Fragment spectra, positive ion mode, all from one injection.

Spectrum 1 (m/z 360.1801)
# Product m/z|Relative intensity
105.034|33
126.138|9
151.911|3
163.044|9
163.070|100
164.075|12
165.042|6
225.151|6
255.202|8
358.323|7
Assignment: Composition C20H26NO5+; not identified further. A better scan would help confirm this. Much of the strong signal is not assigned to this ion. Retention time: 9.3 min.

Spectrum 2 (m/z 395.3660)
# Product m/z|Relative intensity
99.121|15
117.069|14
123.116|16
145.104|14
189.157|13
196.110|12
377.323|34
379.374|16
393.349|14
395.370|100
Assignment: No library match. Formula: undetermined. Retention time: 9.0 min.

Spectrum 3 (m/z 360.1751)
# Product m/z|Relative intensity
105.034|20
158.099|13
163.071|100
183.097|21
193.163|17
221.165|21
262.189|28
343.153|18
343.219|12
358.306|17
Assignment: Best ion formula, uncertain: C20H26NO5+. A better scan would help confirm this. Much of the strong signal is not assigned to this ion. Retention time: 8.8 min.

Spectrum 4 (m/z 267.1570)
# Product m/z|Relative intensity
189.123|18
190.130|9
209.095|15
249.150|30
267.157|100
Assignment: Best ion formula, uncertain: C15H23O4+. Retention time: 9.0 min.

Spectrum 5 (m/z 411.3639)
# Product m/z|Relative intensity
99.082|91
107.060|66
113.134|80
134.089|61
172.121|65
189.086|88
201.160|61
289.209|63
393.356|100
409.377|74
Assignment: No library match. Formula: undetermined. Losses from the precursor: H2O to 393.356. Small ions: 113.134 C8H17+. Retention time: 9.1 min.

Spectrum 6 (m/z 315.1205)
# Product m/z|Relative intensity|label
98.066|4|
105.030|11|
149.060|100|C9H9O2+ (*CCOC(=O)c1ccccc1)
255.150|8|
259.120|7|
279.180|9|
297.167|9|
309.710|3|
313.218|6|
313.269|6|
Assignment: [M+H]+ of C18H18O5, probably Diethylene glycol dibenzoate, O=C(OCCOCCOC(=O)c1ccccc1)c1ccccc1. A better scan would help confirm this. (p = 0.76). Retention time: 9.3 min.
Ranked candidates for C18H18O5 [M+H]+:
  Diethylene glycol dibenzoate, O=C(OCCOCCOC(=O)c1ccccc1)c1ccccc1, p=76%
  something else, p=24%

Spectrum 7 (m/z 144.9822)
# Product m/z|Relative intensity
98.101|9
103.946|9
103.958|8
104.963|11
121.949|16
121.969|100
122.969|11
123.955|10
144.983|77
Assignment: Best ion formula, uncertain: C5H2N2NaS+. A better scan would help confirm this. Much of the strong signal is not assigned to this ion. Retention time: 9.4 min.

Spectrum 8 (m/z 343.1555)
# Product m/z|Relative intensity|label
105.035|12|C7H5O+
106.025|7|
163.003|7|
163.075|100|C10H11O2+
164.075|35|
164.967|5|
326.282|5|
341.041|12|
341.249|7|
341.270|7|
Assignment: [M+H]+ of C20H22O5; a weak lead is Di(propylene glycol) dibenzoate, CC(COCC(C)OC(=O)c1ccccc1)OC(=O)c1ccccc1 or something close to it. A better scan would help confirm this. (p = 0.66). Retention time: 8.6 min.
Ranked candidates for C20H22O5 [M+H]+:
  Di(propylene glycol) dibenzoate, CC(COCC(C)OC(=O)c1ccccc1)OC(=O)c1ccccc1, p=28%
  2-(2-benzoyloxypropoxy)propyl benzoate, CC(COC(=O)c1ccccc1)OCC(C)OC(=O)c1ccccc1, p=16%
  3-(2-benzoyloxypropoxy)propyl benzoate, CC(COCCCOC(=O)c1ccccc1)OC(=O)c1ccccc1, p=8%
  3-(3-benzoyloxypropoxy)propyl benzoate, O=C(OCCCOCCCOC(=O)c1ccccc1)c1ccccc1, p=7%
  something else, p=41%

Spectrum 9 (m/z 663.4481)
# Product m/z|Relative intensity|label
327.074|33|C18H16O4P+
383.133|41|
439.203|37|C26H32O4P+
440.196|25|
495.263|63|C30H40O4P+
496.270|34|
551.329|71|C34H48O4P+
552.331|20|
607.389|33|C38H56O4P+
663.451|100|precursor
Assignment: [M+H]+ of C42H63O4P, probably Tris(2,4-di-tert-butylphenyl)phosphate, CC(C)(C)c1ccc(OP(=O)(Oc2ccc(C(C)(C)C)cc2C(C)(C)C)Oc2ccc(C(C)(C)C)cc2C(C)(C)C)c(C(C)(C)C)c1. Likely class: Organic phosphoric acids and derivatives. (p = 0.79). Retention time: 8.7 min.
Ranked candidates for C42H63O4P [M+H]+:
  Tris(2,4-di-tert-butylphenyl)phosphate, CC(C)(C)c1ccc(OP(=O)(Oc2ccc(C(C)(C)C)cc2C(C)(C)C)Oc2ccc(C(C)(C)C)cc2C(C)(C)C)c(C(C)(C)C)c1, p=79%
  something else, p=21%

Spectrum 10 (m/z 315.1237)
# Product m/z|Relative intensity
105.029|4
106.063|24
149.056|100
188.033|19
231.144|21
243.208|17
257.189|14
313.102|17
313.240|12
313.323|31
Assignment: Best ion formula, uncertain: C18H19O5+. Much of the strong signal is not assigned to this ion. Retention time: 8.7 min.

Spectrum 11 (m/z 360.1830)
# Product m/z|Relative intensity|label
105.038|20|
106.037|7|
163.075|100|C10H11O2+
164.083|15|
168.857|7|
228.195|10|
258.214|5|
341.218|7|
358.262|10|
358.302|5|
Assignment: [M+NH4]+ of C20H22O5; probably Di(propylene glycol) dibenzoate, CC(COCC(C)OC(=O)c1ccccc1)OC(=O)c1ccccc1 or a near isomer. Likely class: Benzene and substituted derivatives. A better scan would help confirm this. (p = 0.78). Retention time: 9.2 min.
Ranked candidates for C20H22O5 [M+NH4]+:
  Di(propylene glycol) dibenzoate, CC(COCC(C)OC(=O)c1ccccc1)OC(=O)c1ccccc1, p=46%
  2-(2-benzoyloxypropoxy)propyl benzoate, CC(COC(=O)c1ccccc1)OCC(C)OC(=O)c1ccccc1, p=19%
  2-(1-benzoyloxypropan-2-yloxy)propyl benzoate, CC(COC(=O)c1ccccc1)OC(C)COC(=O)c1ccccc1, p=9%
  3-(3-benzoyloxypropoxy)propyl benzoate, O=C(OCCCOCCCOC(=O)c1ccccc1)c1ccccc1, p=8%
  something else, p=18%

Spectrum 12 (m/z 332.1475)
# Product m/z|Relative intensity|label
149.061|100|C9H9O2+
150.064|17|
151.062|15|
183.127|12|
237.147|16|
271.178|16|
295.204|13|
315.092|11|
Assignment: C18H22NO5+; most likely C18H18O5 as [M+NH4]+. No structure assigned. A better scan would help confirm this. (p = 0.71). Retention time: 9.1 min.
Ranked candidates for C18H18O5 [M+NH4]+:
  Diethylene glycol dibenzoate, O=C(OCCOCCOC(=O)c1ccccc1)c1ccccc1, p=32%
  something else, p=68%

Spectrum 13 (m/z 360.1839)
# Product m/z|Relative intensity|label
105.032|10|C7H5O+
106.042|11|
163.073|100|C10H11O2+
164.024|13|
164.079|20|
343.156|8|C20H23O5+
344.107|8|
Assignment: [M+NH4]+ of C20H22O5; a weak lead is Di(propylene glycol) dibenzoate, CC(COCC(C)OC(=O)c1ccccc1)OC(=O)c1ccccc1 or something close to it. A better scan would help confirm this. (p = 0.57). Retention time: 9.4 min.
Ranked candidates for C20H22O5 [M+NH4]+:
  Di(propylene glycol) dibenzoate, CC(COCC(C)OC(=O)c1ccccc1)OC(=O)c1ccccc1, p=23%
  2-(2-benzoyloxypropoxy)propyl benzoate, CC(COC(=O)c1ccccc1)OCC(C)OC(=O)c1ccccc1, p=8%
  2-(1-benzoyloxypropan-2-yloxy)propyl benzoate, CC(COC(=O)c1ccccc1)OC(C)COC(=O)c1ccccc1, p=7%
  3-(3-benzoyloxypropoxy)propyl benzoate, O=C(OCCCOCCCOC(=O)c1ccccc1)c1ccccc1, p=6%
  something else, p=56%

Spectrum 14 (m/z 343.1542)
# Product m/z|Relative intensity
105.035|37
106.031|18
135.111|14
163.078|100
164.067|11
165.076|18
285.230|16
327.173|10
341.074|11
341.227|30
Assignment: Composition C20H23O5+; not identified further. A better scan would help confirm this. Much of the strong signal is not assigned to this ion. Retention time: 9.2 min.

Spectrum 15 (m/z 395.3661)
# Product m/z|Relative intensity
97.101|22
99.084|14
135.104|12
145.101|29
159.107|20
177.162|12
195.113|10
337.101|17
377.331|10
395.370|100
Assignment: Best ion formula, uncertain: C29H47+. A better scan would help confirm this. Retention time: 9.1 min.

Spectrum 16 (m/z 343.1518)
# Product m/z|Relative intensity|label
105.033|15|C7H5O+ benzoyl
106.064|8|
158.159|6|
163.007|6|
163.074|100|C10H11O2+ (*CC(C)OC(=O)c1ccccc1)
209.190|6|
271.142|5|
341.251|6|
341.331|25|
341.362|48|
Assignment: [M+H]+ of C20H22O5, probably Di(propylene glycol) dibenzoate, CC(COCC(C)OC(=O)c1ccccc1)OC(=O)c1ccccc1. (p = 0.83). Retention time: 8.9 min.
Ranked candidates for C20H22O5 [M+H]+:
  Di(propylene glycol) dibenzoate, CC(COCC(C)OC(=O)c1ccccc1)OC(=O)c1ccccc1, p=83%
  something else, p=17%

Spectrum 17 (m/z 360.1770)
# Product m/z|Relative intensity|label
105.037|17|
163.075|100|C10H11O2+
164.082|12|
175.062|11|C7H11O5+
203.108|7|C13H15O2+
216.173|8|C15H22N+
250.158|8|C18H20N+
256.201|7|
299.240|10|
303.246|8|
Assignment: [M+NH4]+ of C20H22O5; probably Di(propylene glycol) dibenzoate, CC(COCC(C)OC(=O)c1ccccc1)OC(=O)c1ccccc1 or a near isomer. Likely class: Benzene and substituted derivatives. A better scan would help confirm this. (p = 0.77). Retention time: 8.6 min.
Ranked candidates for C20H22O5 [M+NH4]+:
  Di(propylene glycol) dibenzoate, CC(COCC(C)OC(=O)c1ccccc1)OC(=O)c1ccccc1, p=46%
  2-(2-benzoyloxypropoxy)propyl benzoate, CC(COC(=O)c1ccccc1)OCC(C)OC(=O)c1ccccc1, p=19%
  2-(1-benzoyloxypropan-2-yloxy)propyl benzoate, CC(COC(=O)c1ccccc1)OC(C)COC(=O)c1ccccc1, p=9%
  3-(3-benzoyloxypropoxy)propyl benzoate, O=C(OCCCOCCCOC(=O)c1ccccc1)c1ccccc1, p=8%
  something else, p=18%

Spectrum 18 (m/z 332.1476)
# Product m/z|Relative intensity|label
149.058|100|C9H9O2+
151.101|7|
179.950|3|
196.180|8|
315.096|6|
316.094|8|
Assignment: Composition C18H22NO5+; not identified further. A better scan would help confirm this. (p = 0.94). Retention time: 9.2 min.

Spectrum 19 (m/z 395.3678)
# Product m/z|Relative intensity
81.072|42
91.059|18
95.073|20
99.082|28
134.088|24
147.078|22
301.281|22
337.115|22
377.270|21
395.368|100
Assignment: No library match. Formula: undetermined. Retention time: 9.0 min.

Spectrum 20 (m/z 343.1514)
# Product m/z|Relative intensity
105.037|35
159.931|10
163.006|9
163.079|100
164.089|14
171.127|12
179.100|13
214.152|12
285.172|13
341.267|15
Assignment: Best ion formula, uncertain: C20H23O5+. A better scan would help confirm this. Much of the strong signal is not assigned to this ion. Retention time: 9.1 min.

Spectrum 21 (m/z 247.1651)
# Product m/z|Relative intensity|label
124.086|100|C6H10N3+
165.111|10|
167.183|7|
193.112|10|
206.140|11|C10H16N5+
245.222|8|
Assignment: Best ion formula, uncertain: C12H19N6+. (p = 0.74). Retention time: 8.5 min.

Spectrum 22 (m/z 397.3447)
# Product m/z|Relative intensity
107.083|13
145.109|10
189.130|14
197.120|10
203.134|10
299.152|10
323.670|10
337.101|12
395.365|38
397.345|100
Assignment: Best ion formula, uncertain: C28H45O+. A better scan would help confirm this. Retention time: 9.4 min.

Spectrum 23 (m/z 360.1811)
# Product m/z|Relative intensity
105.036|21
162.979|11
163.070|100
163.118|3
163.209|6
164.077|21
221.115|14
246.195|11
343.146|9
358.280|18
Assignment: Composition C20H26NO5+; not identified further. A better scan would help confirm this. Much of the strong signal is not assigned to this ion. Retention time: 9.4 min.

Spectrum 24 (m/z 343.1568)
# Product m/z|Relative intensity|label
105.032|10|C7H5O+
163.075|100|C10H11O2+
164.078|25|
185.121|6|
191.147|5|
234.217|9|
245.234|5|
247.101|4|
341.047|4|
341.284|5|
Assignment: [M+H]+ of C20H22O5; best candidate, uncertain: Di(propylene glycol) dibenzoate, CC(COCC(C)OC(=O)c1ccccc1)OC(=O)c1ccccc1. A better scan would help confirm this. (p = 0.51). Retention time: 8.6 min.
Ranked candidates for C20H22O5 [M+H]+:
  Di(propylene glycol) dibenzoate, CC(COCC(C)OC(=O)c1ccccc1)OC(=O)c1ccccc1, p=51%
  2-(2-benzoyloxypropoxy)propyl benzoate, CC(COC(=O)c1ccccc1)OCC(C)OC(=O)c1ccccc1, p=9%
  3-(3-benzoyloxypropoxy)propyl benzoate, O=C(OCCCOCCCOC(=O)c1ccccc1)c1ccccc1, p=8%
  2-(1-benzoyloxypropan-2-yloxy)propyl benzoate, CC(COC(=O)c1ccccc1)OC(C)COC(=O)c1ccccc1, p=7%
  something else, p=25%

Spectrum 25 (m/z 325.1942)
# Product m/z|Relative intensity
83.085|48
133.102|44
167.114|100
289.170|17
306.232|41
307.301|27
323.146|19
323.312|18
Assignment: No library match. Formula: undetermined. Small ions: 133.102 C10H13+, 83.085 C6H11+. Retention time: 9.0 min.

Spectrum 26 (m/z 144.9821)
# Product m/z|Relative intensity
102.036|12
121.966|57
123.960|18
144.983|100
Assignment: Best ion formula, uncertain: C5H2N2NaS+. A better scan would help confirm this. Retention time: 9.1 min.

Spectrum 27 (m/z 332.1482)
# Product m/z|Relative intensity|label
133.091|4|
147.890|12|
149.058|100|C9H9O2+
150.055|8|C8H8NO2+
151.907|6|
246.161|12|
280.228|11|
315.102|10|
Assignment: Composition C18H22NO5+; not identified further. A better scan would help confirm this. (p = 0.94). Retention time: 9.2 min.

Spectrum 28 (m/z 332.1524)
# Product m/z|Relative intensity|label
120.080|12|
149.061|100|C9H9O2+ (*CCOC(=O)c1ccccc1)
151.068|12|
185.107|9|
209.086|9|
298.205|11|
313.196|10|
315.109|9|
Assignment: [M+NH4]+ of C18H18O5, probably Diethylene glycol dibenzoate, O=C(OCCOCCOC(=O)c1ccccc1)c1ccccc1. A better scan would help confirm this. (p = 0.73). Retention time: 8.5 min.
Ranked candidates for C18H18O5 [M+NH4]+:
  Diethylene glycol dibenzoate, O=C(OCCOCCOC(=O)c1ccccc1)c1ccccc1, p=73%
  something else, p=27%

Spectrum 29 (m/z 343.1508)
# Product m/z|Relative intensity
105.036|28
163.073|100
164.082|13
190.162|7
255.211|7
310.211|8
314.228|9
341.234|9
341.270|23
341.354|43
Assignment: [M+H]+ of C20H22O5, probably Di(propylene glycol) dibenzoate, CC(COCC(C)OC(=O)c1ccccc1)OC(=O)c1ccccc1. Much of the strong signal is not assigned to this ion. Retention time: 8.9 min.

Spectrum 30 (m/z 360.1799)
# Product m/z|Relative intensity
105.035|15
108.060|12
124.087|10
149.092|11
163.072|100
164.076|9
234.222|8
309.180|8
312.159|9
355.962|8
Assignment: Composition C20H26NO5+; not identified further. A better scan would help confirm this. Much of the strong signal is not assigned to this ion. Retention time: 9.4 min.

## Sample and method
Source given for the study: environmental samples
Acquired on: maXis
This injection: material: soil swab near human cadaver; method: reverse phase C18, positive ESI, maXis II; setting: semi-arid steppe facility; treatment: cadaver decomposition
Project: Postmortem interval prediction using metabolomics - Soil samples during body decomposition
